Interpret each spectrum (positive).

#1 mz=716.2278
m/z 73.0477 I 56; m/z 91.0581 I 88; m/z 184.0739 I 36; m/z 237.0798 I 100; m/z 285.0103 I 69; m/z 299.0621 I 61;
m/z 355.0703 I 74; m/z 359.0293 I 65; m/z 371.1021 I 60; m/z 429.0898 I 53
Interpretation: Likely siloxane background ion. It comes off at 5.7 min.

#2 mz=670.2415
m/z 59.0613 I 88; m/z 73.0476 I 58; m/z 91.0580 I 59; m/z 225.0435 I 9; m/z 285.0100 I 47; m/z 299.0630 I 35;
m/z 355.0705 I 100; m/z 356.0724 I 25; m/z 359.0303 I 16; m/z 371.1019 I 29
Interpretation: Likely siloxane background ion. It comes off at 5.7 min.

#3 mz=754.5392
m/z 59.0612 I 3; m/z 60.0817 I 4 C3H10N+; m/z 86.0972 I 19 C5H12N+; m/z 125.0003 I 12 C2H6O4P+; m/z 146.9824 I 4; m/z 184.0737 I 100 C5H15NO4P+;
m/z 754.5370 I 12 C42H77NO8P+ (precursor)
Interpretation: Tentatively the lipid PC 34:4 (C42H76NO8P, [M+H]+). It comes off at 5.9 min.

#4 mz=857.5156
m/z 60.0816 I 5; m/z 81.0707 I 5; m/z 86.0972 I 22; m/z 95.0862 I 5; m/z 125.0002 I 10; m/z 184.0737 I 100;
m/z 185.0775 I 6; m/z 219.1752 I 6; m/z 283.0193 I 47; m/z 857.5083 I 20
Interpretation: By mass alone: 95.0862 C7H11+, 86.0972 C5H12N+. It comes off at 6.0 min.

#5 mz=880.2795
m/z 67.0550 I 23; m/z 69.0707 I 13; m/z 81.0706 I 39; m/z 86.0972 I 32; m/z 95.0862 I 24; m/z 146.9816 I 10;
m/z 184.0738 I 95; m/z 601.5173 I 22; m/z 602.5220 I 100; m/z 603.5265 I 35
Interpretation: By mass alone: 95.0862 C7H11+, 86.0972 C5H12N+, 81.0706 C6H9+, 69.0707 C5H9+, 67.0550 C5H7+. It comes off at 6.2 min.

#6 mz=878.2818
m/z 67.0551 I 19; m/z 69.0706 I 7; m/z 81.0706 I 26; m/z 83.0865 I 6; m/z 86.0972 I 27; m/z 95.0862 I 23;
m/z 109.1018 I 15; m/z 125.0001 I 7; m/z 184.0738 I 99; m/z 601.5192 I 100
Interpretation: By mass alone: 109.1018 C8H13+, 95.0862 C7H11+, 86.0972 C5H12N+, 83.0865 C6H11+, 81.0706 C6H9+, 69.0706 C5H9+, 67.0551 C5H7+. It comes off at 6.2 min.

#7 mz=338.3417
m/z 57.0707 I 14 C4H9+; m/z 59.0613 I 100; m/z 69.0708 I 38 C5H9+; m/z 81.0705 I 11 C6H9+; m/z 83.0863 I 14 C6H11+; m/z 95.0861 I 24 C7H11+;
m/z 97.1017 I 26 C7H13+; m/z 265.3258 I 9; m/z 321.3151 I 14 C22H41O+ (NH3 lost); m/z 338.3414 I 88 C22H44NO+ (precursor)
Interpretation: Composition C22H44NO+; not identified further. It comes off at 6.3 min.

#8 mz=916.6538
m/z 86.0972 I 19 C5H12N+; m/z 125.0002 I 9; m/z 184.0736 I 100; m/z 848.5439 I 3; m/z 858.6019 I 24; m/z 859.6055 I 8
Interpretation: Tentative composition C55H92NNaO6P+. Another ion of the same compound would help confirm this. It comes off at 7.0 min.

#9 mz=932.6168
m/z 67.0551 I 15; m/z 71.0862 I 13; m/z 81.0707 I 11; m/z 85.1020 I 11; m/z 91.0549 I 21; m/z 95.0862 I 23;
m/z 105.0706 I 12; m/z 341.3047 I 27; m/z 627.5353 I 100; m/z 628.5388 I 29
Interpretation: By mass alone: 105.0706 C8H9+, 95.0862 C7H11+, 91.0549 C7H7+, 85.1020 C6H13+, 81.0707 C6H9+, 71.0862 C5H11+, 67.0551 C5H7+. It comes off at 7.2 min.

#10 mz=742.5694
m/z 60.0817 I 3; m/z 86.0972 I 17 C5H12N+; m/z 125.0002 I 10 C2H6O4P+; m/z 184.0736 I 100 C5H15NO4P+; m/z 742.5742 I 11 C42H81NO7P+ (precursor)
Interpretation: Likely the lipid PC O-34:3 (C42H80NO7P, [M+H]+). It comes off at 7.3 min.

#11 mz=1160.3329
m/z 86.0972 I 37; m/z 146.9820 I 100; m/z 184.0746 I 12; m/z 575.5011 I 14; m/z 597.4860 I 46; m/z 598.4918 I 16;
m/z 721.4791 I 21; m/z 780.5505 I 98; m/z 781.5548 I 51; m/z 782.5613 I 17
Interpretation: By mass alone: 86.0972 C5H12N+. It comes off at 7.4 min.

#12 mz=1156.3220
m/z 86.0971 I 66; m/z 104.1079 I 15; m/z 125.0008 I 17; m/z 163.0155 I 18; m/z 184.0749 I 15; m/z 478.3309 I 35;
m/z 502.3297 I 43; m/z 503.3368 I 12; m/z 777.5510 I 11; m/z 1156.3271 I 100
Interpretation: By mass alone: 104.1079 C5H14NO+, 86.0971 C5H12N+. It comes off at 7.5 min.

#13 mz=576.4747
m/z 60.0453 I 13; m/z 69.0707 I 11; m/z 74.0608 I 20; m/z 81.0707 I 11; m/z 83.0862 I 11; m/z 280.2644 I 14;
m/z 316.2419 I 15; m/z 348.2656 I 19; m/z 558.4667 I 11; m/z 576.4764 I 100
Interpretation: Losses from the precursor: H2O to 558.4667. By mass alone: 83.0862 C6H11+, 81.0707 C6H9+, 74.0608 C3H8NO+, 69.0707 C5H9+, 60.0453 C2H6NO+. Formula candidates: C34H62N3O4+ (score 0.49, explains 95%); C32H67NO5P+ (score 0.34, explains 91%). It comes off at 7.5 min.

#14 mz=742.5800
m/z 67.0551 I 5 C5H7+; m/z 71.0863 I 6 C5H11+; m/z 81.0706 I 5 C6H9+; m/z 86.0972 I 17 C5H12N+; m/z 125.0001 I 10 C2H6O4P+; m/z 184.0736 I 100 C5H15NO4P+;
m/z 314.2769 I 6; m/z 600.5074 I 25; m/z 601.5097 I 12; m/z 742.5753 I 10 C42H81NO7P+ (precursor)
Interpretation: Likely the lipid PC O-34:3 (C42H80NO7P, [M+H]+). It comes off at 7.5 min.

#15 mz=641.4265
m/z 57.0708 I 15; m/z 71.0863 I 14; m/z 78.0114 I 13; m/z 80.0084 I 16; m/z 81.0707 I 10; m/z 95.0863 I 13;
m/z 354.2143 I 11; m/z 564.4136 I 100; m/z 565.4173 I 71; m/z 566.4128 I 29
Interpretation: By mass alone: 95.0863 C7H11+, 81.0707 C6H9+, 71.0863 C5H11+, 57.0708 C4H9+. It comes off at 7.9 min.

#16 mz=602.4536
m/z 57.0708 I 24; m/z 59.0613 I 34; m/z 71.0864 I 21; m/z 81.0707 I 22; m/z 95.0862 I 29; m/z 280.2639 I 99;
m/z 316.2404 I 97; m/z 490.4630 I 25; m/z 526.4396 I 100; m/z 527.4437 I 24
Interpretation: By mass alone: 95.0862 C7H11+, 81.0707 C6H9+, 71.0864 C5H11+, 59.0613 C2H7N2+, 57.0708 C4H9+. Formula candidates: C35H60N3O5+ (score 0.12, explains 96%). It comes off at 8.1 min.

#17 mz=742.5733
m/z 57.0708 I 13 C4H9+; m/z 67.0551 I 24 C5H7+; m/z 71.0864 I 14 C5H11+; m/z 81.0706 I 27 C6H9+; m/z 85.1019 I 9 C6H13+; m/z 95.0862 I 27 C7H11+;
m/z 109.1017 I 12 C8H13+; m/z 184.0736 I 47; m/z 603.5353 I 100; m/z 604.5388 I 28
Interpretation: Likely formula C40H82NO7P ([M+Na]+, ion C40H82NNaO7P+). Class: Glycerophospholipids. Another ion of the same compound would help confirm this. It comes off at 9.5 min.

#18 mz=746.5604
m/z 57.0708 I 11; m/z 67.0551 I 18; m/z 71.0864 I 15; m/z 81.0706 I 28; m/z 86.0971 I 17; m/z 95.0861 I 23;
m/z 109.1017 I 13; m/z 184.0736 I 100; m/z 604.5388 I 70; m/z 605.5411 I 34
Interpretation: By mass alone: 109.1017 C8H13+, 95.0861 C7H11+, 86.0971 C5H12N+, 81.0706 C6H9+, 71.0864 C5H11+, 67.0551 C5H7+, 57.0708 C4H9+. It comes off at 9.5 min.

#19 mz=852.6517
m/z 86.0971 I 22 C5H12N+; m/z 125.0001 I 10 C2H6O4P+; m/z 184.0736 I 100 C5H15NO4P+; m/z 185.0777 I 4; m/z 794.6101 I 16 C46H85NO7P+ (C3H6O lost); m/z 795.6059 I 5
Interpretation: Tentative composition C49H91NO8P+. It comes off at 9.5 min.

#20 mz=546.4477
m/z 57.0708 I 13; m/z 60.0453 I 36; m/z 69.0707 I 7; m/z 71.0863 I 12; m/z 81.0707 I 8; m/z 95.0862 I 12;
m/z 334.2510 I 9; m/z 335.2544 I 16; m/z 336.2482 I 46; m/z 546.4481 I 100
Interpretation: By mass alone: 95.0862 C7H11+, 81.0707 C6H9+, 71.0863 C5H11+, 69.0707 C5H9+, 60.0453 C2H6NO+, 57.0708 C4H9+. It comes off at 9.7 min.

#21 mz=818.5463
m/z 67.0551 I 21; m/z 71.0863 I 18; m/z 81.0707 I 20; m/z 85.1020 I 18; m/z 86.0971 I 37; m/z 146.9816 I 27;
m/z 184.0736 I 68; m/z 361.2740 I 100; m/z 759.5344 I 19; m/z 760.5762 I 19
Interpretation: By mass alone: 86.0971 C5H12N+, 85.1020 C6H13+, 81.0707 C6H9+, 71.0863 C5H11+, 67.0551 C5H7+. It comes off at 9.8 min.

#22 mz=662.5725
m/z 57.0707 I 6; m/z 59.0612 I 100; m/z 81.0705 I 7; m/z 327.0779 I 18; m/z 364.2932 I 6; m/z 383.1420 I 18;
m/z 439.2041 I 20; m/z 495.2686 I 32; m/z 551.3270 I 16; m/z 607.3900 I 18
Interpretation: Tentative composition C41H76NO5+. Some main peaks are unassigned, so the spectrum may be mixed. It comes off at 9.8 min.

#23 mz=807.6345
m/z 71.0737 I 8; m/z 86.0971 I 58 C5H12N+; m/z 146.9820 I 48 C2H5NaO4P+; m/z 184.0734 I 6; m/z 584.5768 I 4; m/z 624.5699 I 77;
m/z 625.5725 I 21; m/z 748.5631 I 37 C42H80NNaO6P+ (C3H9N lost); m/z 749.5632 I 10 C41H79N2NaO6P+ (C4H10 lost); m/z 807.6361 I 100 C45H89N2NaO6P+ (precursor)
Interpretation: Tentatively the lipid SM 40:2;O2 (C45H89N2O6P, [M+Na]+). It comes off at 10.4 min.

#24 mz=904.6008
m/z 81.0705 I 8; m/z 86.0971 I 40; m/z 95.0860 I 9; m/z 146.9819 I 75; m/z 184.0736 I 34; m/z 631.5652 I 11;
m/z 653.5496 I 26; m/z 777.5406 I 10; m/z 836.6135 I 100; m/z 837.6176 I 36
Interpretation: By mass alone: 95.0860 C7H11+, 86.0971 C5H12N+, 81.0705 C6H9+. It comes off at 10.5 min.

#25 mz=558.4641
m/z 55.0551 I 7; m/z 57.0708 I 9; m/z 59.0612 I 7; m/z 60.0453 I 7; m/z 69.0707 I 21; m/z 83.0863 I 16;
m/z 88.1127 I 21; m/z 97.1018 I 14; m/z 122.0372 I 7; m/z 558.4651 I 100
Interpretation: By mass alone: 97.1018 C7H13+, 88.1127 C5H14N+, 83.0863 C6H11+, 69.0707 C5H9+, 60.0453 C2H6NO+, 59.0612 C2H7N2+, 57.0708 C4H9+, 55.0551 C4H7+. Formula candidates: C34H60N3O3+ (score 0.10, explains 96%). It comes off at 10.6 min.

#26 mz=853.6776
m/z 86.0971 I 63 C5H12N+; m/z 146.9819 I 29 C2H5NaO4P+; m/z 184.0736 I 100; m/z 544.3374 I 9 C26H52NNaO7P+; m/z 612.5730 I 21 C39H75NNaO2+; m/z 670.6107 I 45;
m/z 671.6115 I 11; m/z 794.5956 I 14; m/z 795.6336 I 31; m/z 853.6827 I 57 C47H95N2NaO7P+ (precursor)
Interpretation: Tentative composition C47H95N2NaO7P+. Another ion of the same compound would help confirm this. It comes off at 10.7 min.

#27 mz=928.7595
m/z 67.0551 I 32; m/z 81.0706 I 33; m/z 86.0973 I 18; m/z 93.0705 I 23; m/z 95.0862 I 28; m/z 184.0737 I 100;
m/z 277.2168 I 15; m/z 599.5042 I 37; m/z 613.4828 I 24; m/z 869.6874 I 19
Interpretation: Losses from the precursor: C3H9N to 869.6874. By mass alone: 95.0862 C7H11+, 93.0705 C7H9+, 86.0973 C5H12N+, 81.0706 C6H9+, 67.0551 C5H7+. It comes off at 11.0 min.

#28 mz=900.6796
m/z 69.0707 I 24 C5H9+; m/z 71.0863 I 12 C5H11+; m/z 83.0863 I 22 C6H11+; m/z 86.0971 I 48 C5H12N+; m/z 97.1018 I 19 C7H13+; m/z 146.9819 I 60;
m/z 717.6162 I 15; m/z 841.6084 I 35; m/z 842.6125 I 12; m/z 900.6818 I 100 C54H95NO7P+ (precursor)
Interpretation: Tentative composition C54H95NO7P+. A better scan would help confirm this. It comes off at 11.2 min.

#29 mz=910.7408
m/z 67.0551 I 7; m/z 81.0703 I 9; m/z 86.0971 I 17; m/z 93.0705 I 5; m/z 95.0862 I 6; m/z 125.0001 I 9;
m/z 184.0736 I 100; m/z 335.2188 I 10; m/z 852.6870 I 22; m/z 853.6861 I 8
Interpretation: By mass alone: 95.0862 C7H11+, 86.0971 C5H12N+, 81.0703 C6H9+, 67.0551 C5H7+. It comes off at 11.2 min.

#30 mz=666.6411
m/z 59.0613 I 100; m/z 60.0453 I 28 C2H6NO+; m/z 74.0972 I 17 C4H12N+; m/z 81.0705 I 5 C6H9+; m/z 264.2690 I 17 C18H34N+; m/z 282.2793 I 13 C18H36NO+;
m/z 300.2897 I 10 C18H38NO2+; m/z 648.6292 I 28 C42H82NO3+ (H2O lost); m/z 649.6288 I 7; m/z 666.6406 I 19 C42H84NO4+ (precursor)
Interpretation: Composition C42H84NO4+; not identified further. It comes off at 11.2 min.

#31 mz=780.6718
m/z 59.0612 I 39; m/z 81.0707 I 10 C6H9+; m/z 95.0862 I 12 C7H11+; m/z 109.1016 I 8 C8H13+; m/z 116.1437 I 36 C7H18N+; m/z 250.2531 I 16 C17H32N+;
m/z 264.2687 I 100 C18H34N+; m/z 265.2729 I 11; m/z 336.3248 I 18; m/z 780.6732 I 24 C47H90NO7+ (precursor)
Interpretation: Likely the lipid HexCer 41:1;O2 (C47H91NO8, [M+H-H2O]+). It comes off at 11.3 min.

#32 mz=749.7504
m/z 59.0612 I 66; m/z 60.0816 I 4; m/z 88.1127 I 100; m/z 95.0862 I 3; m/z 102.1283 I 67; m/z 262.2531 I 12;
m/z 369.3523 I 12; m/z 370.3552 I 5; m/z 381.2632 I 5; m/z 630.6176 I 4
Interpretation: By mass alone: 102.1283 C6H16N+, 88.1127 C5H14N+, 59.0612 C2H7N2+. Formula candidates: C48H97N2O3+ (score 0.32, explains 86%). It comes off at 11.5 min.

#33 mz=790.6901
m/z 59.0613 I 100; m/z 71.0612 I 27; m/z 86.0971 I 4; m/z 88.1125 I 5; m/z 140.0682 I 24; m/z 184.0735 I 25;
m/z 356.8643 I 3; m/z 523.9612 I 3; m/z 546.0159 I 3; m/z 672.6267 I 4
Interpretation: By mass alone: 88.1125 C5H14N+, 71.0612 C3H7N2+, 59.0613 C2H7N2+. It comes off at 11.8 min.

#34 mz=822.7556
m/z 59.0612 I 8; m/z 60.0816 I 5; m/z 74.0972 I 28; m/z 75.1005 I 5; m/z 85.1018 I 6 C6H13+; m/z 88.1128 I 5;
m/z 102.1283 I 100; m/z 184.0740 I 4; m/z 542.4918 I 5
Interpretation: Tentative composition C51H100NO6+. It comes off at 12.1 min.

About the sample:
Organism or sample type: Homo sapiens
Preparation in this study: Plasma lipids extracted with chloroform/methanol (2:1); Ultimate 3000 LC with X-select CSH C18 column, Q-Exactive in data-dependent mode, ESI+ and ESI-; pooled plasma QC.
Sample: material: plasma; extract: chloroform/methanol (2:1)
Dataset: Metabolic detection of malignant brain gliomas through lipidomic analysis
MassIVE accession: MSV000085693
